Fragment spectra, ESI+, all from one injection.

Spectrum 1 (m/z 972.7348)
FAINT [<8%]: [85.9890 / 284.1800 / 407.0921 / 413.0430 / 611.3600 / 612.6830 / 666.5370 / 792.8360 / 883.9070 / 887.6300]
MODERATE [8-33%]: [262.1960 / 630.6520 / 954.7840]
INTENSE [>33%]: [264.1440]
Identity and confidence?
Fragments: 630.6520 C43H84NO+, 611.3600 C29H55O13+, 264.1440 C11H22NO6+. Tentatively the lipid Hex2Cer 42:2;O2 (C54H101NO13, [M+H]+). (p = 0.57). Retention 1871 s.

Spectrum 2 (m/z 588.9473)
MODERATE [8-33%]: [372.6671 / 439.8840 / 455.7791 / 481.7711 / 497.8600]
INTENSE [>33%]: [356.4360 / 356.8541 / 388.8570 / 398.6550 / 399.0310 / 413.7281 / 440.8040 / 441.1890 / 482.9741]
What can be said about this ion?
Reads as inorganic or metal-containing ion. (p = 0.65). Retention 1871 s.

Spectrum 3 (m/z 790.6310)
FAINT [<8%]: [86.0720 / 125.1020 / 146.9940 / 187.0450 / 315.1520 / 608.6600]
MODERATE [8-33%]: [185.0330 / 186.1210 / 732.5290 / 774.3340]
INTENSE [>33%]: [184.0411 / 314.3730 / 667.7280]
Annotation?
The ion is C44H89NO8P+. Some main peaks are unassigned, so the spectrum may be mixed. Retention 1871 s.

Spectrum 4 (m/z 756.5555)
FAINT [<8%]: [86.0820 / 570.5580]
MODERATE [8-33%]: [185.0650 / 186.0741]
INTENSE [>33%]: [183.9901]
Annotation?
Ion formula probably C42H79NO8P+. This scan alone may not settle the call. Some main peaks are unassigned, so the spectrum may be mixed. Retention 1872 s.

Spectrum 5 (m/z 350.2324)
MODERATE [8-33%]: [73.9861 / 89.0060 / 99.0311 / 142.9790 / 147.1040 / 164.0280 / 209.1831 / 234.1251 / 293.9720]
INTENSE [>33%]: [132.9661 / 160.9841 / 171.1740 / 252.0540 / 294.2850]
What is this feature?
Peaks explained: 171.1740 C11H23O+, 73.9861 CNO3+. Ion formula probably C20H32NO4+. Retention 1872 s.

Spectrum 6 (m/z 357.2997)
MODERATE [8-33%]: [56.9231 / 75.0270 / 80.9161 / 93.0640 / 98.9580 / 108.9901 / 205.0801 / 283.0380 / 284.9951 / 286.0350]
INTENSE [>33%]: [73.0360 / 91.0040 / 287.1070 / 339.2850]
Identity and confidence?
Ion formula probably C21H41O4+. Some main peaks are unassigned, so the spectrum may be mixed. Retention 1872 s.

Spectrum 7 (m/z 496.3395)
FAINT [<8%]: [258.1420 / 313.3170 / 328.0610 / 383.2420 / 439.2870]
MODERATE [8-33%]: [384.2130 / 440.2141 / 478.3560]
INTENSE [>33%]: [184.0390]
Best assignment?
Ion formula probably C24H51NO7P+. Retention 1872 s.

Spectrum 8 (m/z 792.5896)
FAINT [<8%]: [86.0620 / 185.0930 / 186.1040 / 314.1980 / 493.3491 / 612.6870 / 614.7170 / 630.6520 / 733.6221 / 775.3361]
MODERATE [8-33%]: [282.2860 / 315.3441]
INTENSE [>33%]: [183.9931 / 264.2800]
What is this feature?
Ion formula probably C46H83NO7P+. This scan alone may not settle the call. Retention 1872 s.

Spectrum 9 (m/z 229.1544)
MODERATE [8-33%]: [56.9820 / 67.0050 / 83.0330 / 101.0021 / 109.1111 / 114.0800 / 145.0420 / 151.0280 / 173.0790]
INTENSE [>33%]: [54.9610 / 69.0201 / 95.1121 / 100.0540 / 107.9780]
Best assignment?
Ion formula probably C11H21N2O3+. This scan alone may not settle the call. Retention 1872 s.

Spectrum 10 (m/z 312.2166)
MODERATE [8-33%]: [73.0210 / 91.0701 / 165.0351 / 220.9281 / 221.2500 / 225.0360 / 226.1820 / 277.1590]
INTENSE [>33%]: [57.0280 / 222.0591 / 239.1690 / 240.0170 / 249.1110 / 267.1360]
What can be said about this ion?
Ion formula probably C17H30NO4+. This scan alone may not settle the call. Some main peaks are unassigned, so the spectrum may be mixed. Retention 1873 s.

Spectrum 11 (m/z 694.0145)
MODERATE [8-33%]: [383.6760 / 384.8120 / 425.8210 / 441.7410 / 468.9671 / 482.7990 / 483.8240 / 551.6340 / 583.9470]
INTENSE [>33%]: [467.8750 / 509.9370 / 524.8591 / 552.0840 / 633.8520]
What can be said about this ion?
Reads as inorganic or metal-containing ion. (p = 0.65). Retention 1873 s.

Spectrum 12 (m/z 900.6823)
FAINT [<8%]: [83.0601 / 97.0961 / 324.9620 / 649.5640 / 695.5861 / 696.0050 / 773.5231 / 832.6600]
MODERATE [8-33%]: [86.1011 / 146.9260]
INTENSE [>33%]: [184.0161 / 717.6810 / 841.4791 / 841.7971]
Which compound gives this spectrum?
The ion is C52H96NNaO7P+. This scan alone may not settle the call. Retention 1873 s.

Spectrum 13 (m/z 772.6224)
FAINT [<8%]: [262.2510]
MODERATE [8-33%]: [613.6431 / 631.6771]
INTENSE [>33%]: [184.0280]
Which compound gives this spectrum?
Ion formula probably C44H87NO7P+. (p = 0.65). Retention 1873 s.

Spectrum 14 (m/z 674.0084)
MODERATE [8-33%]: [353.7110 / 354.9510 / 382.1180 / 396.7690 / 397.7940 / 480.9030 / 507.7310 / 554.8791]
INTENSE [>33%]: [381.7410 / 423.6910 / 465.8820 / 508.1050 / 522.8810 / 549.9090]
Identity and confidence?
Reads as inorganic or metal-containing ion. (p = 0.65). Retention 1874 s.

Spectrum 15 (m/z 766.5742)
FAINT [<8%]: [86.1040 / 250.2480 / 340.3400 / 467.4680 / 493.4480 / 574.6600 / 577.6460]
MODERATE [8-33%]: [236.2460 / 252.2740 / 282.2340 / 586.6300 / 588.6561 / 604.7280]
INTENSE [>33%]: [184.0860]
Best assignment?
Probably PC 36:3, C44H82NO8P, as [M+H-H2O]+. (p = 0.74). Retention 1875 s.

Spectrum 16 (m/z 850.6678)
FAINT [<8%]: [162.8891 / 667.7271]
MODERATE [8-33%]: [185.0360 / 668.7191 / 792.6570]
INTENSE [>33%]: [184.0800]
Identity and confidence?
The ion is C50H93NO7P+. This scan alone may not settle the call. Retention 1875 s.

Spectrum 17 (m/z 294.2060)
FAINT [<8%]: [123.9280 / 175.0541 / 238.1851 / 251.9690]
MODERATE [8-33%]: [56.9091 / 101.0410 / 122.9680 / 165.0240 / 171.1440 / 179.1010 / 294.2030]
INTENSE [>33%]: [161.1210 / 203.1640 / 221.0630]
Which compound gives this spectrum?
Ion formula probably C17H28NO3+. Some main peaks are unassigned, so the spectrum may be mixed. Retention 1875 s.

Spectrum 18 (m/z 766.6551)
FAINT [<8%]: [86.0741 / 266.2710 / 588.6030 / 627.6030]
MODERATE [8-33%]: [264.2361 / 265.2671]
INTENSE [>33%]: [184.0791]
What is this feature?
The ion is C46H88NO7+. This scan alone may not settle the call. Some main peaks are unassigned, so the spectrum may be mixed. Retention 1875 s.

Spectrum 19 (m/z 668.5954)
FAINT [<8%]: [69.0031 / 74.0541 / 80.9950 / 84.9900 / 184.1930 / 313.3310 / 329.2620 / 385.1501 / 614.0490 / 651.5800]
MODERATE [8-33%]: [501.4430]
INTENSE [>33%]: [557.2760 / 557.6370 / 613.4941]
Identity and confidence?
The ion is C42H79NNaO3+. Another ion of the same compound would help confirm this. Some main peaks are unassigned, so the spectrum may be mixed. Retention 1876 s.

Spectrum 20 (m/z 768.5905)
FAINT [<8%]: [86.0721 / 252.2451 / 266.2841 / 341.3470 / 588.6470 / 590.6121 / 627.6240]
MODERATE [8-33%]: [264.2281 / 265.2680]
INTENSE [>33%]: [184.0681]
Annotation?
The ion is C44H83NO7P+. Some main peaks are unassigned, so the spectrum may be mixed. Retention 1877 s.

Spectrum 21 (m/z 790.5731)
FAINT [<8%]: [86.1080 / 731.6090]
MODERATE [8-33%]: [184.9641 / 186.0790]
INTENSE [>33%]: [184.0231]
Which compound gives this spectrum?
The ion is C44H82NNaO7P+. Another ion of the same compound would help confirm this. Retention 1877 s.

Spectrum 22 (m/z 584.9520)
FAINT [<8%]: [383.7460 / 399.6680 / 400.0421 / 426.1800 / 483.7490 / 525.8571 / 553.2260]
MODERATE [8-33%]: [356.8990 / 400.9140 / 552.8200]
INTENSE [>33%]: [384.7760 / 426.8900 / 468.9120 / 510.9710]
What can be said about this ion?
Reads as inorganic or metal-containing ion. (p = 0.65). Retention 1879 s.

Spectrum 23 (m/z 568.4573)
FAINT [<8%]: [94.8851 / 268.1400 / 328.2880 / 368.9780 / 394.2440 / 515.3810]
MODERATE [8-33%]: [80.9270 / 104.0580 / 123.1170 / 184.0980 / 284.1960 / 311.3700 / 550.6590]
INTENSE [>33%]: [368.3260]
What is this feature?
Ion formula probably C33H62NO6+. (p = 0.58). Retention 1879 s.

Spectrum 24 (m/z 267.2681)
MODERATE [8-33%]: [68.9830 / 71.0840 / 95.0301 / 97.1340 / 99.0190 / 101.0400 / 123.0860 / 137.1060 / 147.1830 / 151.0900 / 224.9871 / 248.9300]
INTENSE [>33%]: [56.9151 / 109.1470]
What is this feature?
No formula scored well. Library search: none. Retention 1879 s.

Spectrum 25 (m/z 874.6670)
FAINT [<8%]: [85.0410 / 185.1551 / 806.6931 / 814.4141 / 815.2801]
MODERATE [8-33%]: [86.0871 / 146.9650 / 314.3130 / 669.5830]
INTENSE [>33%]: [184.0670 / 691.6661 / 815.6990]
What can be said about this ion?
Ion formula probably C52H93NO7P+. Some main peaks are unassigned, so the spectrum may be mixed. Retention 1880 s.

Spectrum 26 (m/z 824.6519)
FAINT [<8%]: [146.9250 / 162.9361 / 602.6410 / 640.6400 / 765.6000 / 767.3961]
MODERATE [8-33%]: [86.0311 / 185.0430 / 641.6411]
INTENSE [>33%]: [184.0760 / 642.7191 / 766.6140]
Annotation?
Peaks explained: 641.6411 C41H85O4+, 184.0760 C12H10NO+. C48H91NO7P+; most likely C48H90NO7P as [M+H]+. No structure assigned. Retention 1880 s.

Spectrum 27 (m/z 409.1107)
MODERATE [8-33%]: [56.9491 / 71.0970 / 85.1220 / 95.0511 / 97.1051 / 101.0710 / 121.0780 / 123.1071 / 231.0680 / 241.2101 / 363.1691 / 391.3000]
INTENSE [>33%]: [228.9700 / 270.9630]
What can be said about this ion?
No formula scored well. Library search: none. Retention 1880 s.

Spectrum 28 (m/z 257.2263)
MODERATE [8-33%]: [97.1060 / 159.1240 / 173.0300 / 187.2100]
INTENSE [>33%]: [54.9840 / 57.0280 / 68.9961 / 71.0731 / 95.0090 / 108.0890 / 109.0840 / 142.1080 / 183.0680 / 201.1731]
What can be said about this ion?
No formula scored well. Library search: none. Retention 1880 s.

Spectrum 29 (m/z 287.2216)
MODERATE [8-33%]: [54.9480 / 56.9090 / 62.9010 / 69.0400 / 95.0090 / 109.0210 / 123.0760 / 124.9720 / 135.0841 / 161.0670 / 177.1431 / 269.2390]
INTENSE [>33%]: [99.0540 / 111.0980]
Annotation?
Ion formula probably C16H31O4+. Some main peaks are unassigned, so the spectrum may be mixed. Retention 1880 s.

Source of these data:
Organism: Homo sapiens
Instrument: Orbitrap Eclipse
Sample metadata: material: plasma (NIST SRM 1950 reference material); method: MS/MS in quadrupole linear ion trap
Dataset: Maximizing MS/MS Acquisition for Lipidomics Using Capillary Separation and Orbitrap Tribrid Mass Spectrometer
